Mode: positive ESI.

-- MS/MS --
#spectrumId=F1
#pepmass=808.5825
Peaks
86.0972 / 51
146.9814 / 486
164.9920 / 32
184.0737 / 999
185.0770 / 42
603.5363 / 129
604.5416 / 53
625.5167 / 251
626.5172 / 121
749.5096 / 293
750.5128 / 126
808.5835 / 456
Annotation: Precursor loses C3H9N to 749.5096. Ion formula probably C44H84NNaO8P+. This ion alone may not settle the call. Observed at 8.0 min.

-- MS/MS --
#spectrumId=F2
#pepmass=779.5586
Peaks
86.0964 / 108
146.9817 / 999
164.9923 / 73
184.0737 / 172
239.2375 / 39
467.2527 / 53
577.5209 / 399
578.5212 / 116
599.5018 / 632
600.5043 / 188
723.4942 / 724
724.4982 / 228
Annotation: Precursor loses C4H8 to 723.4942. Low-mass fragments fit 86.0964 C5H12N+. No formula scored well. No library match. Observed at 8.5 min.

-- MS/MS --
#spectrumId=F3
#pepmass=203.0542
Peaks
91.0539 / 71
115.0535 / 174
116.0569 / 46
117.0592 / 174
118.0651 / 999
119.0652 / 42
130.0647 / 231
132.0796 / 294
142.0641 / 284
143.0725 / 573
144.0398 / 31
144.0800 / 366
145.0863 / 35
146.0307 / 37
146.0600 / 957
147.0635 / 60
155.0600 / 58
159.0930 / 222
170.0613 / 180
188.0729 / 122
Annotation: The ion is C7H8N4NaO2+. This ion alone may not settle the call. Some main peaks are unassigned, so the spectrum may be mixed. Observed at 2.2 min.

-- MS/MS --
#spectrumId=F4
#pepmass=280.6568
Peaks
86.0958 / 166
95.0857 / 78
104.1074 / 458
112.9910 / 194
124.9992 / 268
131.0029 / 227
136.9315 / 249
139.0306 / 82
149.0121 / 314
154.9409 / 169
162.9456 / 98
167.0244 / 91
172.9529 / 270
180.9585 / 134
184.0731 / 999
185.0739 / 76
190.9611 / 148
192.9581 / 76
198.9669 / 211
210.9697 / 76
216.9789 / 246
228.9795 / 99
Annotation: No formula scored well. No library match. Observed at 6.9 min.

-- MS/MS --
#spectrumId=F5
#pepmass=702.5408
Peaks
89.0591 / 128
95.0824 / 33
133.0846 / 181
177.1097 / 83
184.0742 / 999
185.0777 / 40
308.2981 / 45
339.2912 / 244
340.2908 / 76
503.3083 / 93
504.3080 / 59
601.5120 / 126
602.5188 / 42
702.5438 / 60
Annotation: Ion formula probably C39H77NO7P+. This scan alone may not settle the call. Observed at 7.8 min.

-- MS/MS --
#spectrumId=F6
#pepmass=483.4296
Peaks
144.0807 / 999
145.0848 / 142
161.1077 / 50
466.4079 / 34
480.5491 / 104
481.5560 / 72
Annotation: Likely Tryptamide 482.4, CCCCCCCCCCCCCCCCCCCCCC(=O)NCCc1c[nH]c2ccccc12 or a close isomer (C32H54N2O, [M+H]+). Observed at 10.4 min.
Ranked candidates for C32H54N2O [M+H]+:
Tryptamide 482.4, CCCCCCCCCCCCCCCCCCCCCC(=O)NCCc1c[nH]c2ccccc12: 0.79
none of these: 0.21

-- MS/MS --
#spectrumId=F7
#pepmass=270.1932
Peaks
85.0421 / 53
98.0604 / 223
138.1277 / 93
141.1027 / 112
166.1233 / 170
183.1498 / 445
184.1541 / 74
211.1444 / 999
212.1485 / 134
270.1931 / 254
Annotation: Tentatively cyclo(L-Leu-Arg), CC(C)CC1NC(=O)C(CCCNC(=N)N)NC1=O or a related isomer (C12H23N5O2, [M+H]+). Likely class: Carboxylic acids and derivatives. Observed at 2.4 min.
Ranked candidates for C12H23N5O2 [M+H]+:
cyclo(L-Leu-Arg), CC(C)CC1NC(=O)C(CCCNC(=N)N)NC1=O: 0.25
CCC(C)C1NC(=O)C(CCCNC(=N)N)NC1=O (in silico): 0.07
none of these: 0.68

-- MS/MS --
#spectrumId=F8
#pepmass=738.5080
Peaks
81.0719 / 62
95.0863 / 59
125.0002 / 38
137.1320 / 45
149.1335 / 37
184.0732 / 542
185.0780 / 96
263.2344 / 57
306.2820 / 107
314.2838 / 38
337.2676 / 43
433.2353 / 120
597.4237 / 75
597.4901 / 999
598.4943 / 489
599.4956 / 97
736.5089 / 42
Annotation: The ion is C41H73NO8P+. Observed at 9.8 min.

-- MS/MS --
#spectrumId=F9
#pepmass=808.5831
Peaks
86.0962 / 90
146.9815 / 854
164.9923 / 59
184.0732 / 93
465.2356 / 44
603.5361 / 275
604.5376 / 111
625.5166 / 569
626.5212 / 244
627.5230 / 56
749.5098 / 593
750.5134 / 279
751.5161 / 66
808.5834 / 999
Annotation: Precursor loses C3H9N to 749.5098. Ion C44H84NNaO8P+, likely [M+Na]+ of C44H84NO8P; structure open. Observed at 12.2 min.

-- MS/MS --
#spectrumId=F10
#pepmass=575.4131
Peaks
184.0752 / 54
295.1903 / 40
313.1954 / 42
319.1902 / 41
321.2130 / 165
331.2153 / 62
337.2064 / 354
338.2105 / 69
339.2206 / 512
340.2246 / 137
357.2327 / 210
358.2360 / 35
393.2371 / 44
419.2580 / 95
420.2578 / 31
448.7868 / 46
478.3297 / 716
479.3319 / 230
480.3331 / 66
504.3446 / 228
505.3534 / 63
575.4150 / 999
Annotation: The ion is C29H60NaO9+. This ion alone may not settle the call. Observed at 7.9 min.

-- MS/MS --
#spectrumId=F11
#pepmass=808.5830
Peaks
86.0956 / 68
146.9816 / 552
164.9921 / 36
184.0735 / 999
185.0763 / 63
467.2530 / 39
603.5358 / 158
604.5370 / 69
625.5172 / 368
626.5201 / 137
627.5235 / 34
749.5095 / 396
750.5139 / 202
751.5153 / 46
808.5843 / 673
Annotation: Precursor loses C3H9N to 749.5095. Ion formula probably C44H84NNaO8P+. This ion alone may not settle the call. Observed at 8.4 min.

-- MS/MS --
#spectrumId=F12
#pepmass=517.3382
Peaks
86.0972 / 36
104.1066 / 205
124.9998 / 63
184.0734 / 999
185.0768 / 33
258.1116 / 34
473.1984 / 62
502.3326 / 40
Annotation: Low-mass fragments fit 104.1066 C5H14NO+. Formula candidates: C24H51N2NaO6P+ 0.09. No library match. Observed at 6.5 min.

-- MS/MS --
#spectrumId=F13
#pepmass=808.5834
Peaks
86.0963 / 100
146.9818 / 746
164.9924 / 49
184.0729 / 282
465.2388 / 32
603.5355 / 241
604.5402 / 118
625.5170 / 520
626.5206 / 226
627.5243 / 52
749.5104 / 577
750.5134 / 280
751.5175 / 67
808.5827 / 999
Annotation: Precursor loses C3H9N to 749.5104. Ion C44H84NNaO8P+, likely [M+Na]+ of C44H84NO8P; structure open. Likely class: Glycerophospholipids. Observed at 9.7 min.

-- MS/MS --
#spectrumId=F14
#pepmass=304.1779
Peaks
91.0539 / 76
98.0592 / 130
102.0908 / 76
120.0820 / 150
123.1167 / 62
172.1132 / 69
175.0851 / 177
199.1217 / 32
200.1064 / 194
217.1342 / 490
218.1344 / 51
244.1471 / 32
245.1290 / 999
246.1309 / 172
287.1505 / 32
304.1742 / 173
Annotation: Tentatively N=C(N)NCCCC1NC(=O)C(Cc2ccccc2)NC1=O or a related isomer (C15H21N5O2, [M+H]+). Observed at 2.4 min.
Ranked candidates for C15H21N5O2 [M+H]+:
N=C(N)NCCCC1NC(=O)C(Cc2ccccc2)NC1=O: 0.47
none of these: 0.53

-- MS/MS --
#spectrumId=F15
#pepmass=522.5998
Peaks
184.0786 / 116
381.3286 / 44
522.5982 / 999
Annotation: Ion formula probably C36H76N+. This scan alone may not settle the call. Observed at 9.6 min.

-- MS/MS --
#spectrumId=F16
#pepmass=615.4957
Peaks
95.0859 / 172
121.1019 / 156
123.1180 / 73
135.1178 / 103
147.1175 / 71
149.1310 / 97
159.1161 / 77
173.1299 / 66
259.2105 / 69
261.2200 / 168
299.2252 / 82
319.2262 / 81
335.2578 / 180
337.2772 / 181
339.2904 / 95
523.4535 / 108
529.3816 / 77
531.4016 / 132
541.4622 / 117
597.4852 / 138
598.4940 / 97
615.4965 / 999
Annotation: Precursor loses H2O to 597.4852. The ion is C39H67O5+. This scan alone may not settle the call. Observed at 10.2 min.

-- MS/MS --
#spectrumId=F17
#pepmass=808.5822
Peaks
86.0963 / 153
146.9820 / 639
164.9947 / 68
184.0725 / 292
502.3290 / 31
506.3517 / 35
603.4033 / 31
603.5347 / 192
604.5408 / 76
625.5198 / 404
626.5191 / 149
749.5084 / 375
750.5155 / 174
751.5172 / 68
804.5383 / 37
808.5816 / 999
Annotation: Precursor loses C3H9N to 749.5084. The ion is C44H84NNaO8P+. Observed at 10.2 min.

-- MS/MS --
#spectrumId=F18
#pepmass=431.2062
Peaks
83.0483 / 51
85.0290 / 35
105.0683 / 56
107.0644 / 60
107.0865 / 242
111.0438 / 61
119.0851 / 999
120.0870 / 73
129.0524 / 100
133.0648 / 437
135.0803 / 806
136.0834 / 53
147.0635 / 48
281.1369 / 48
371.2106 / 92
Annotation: Ion formula probably C24H31O7+. Observed at 6.1 min.

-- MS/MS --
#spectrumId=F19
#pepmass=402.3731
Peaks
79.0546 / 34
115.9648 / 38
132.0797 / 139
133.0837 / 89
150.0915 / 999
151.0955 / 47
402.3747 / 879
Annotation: Ion C27H48NO+, likely [M+H]+ of C27H47NO; structure open. Observed at 10.2 min.
Ranked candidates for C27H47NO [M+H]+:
N-octadecyl-3-phenylpropanamide, CCCCCCCCCCCCCCCCCCNC(=O)CCc1ccccc1: 0.18
CCCCCCCCCCCCCCCCCCNC(=O)c1ccc(CC)cc1 (in silico): 0.11
none of these: 0.71

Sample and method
Source given for the study: food metagenome
Instrument: maXis
Preparation in this study: Foods extracted in ethanol; C18 reversed-phase UHPLC on a Bruker maXis Impact, positive polarity LC-MS/MS.
Sample: material: food; method: C18 RP-UHPLC, positive mode, maXis Impact; extract: ethanol; dose: 10x dilution
Dataset: FOOD Project - Plate 1
MassIVE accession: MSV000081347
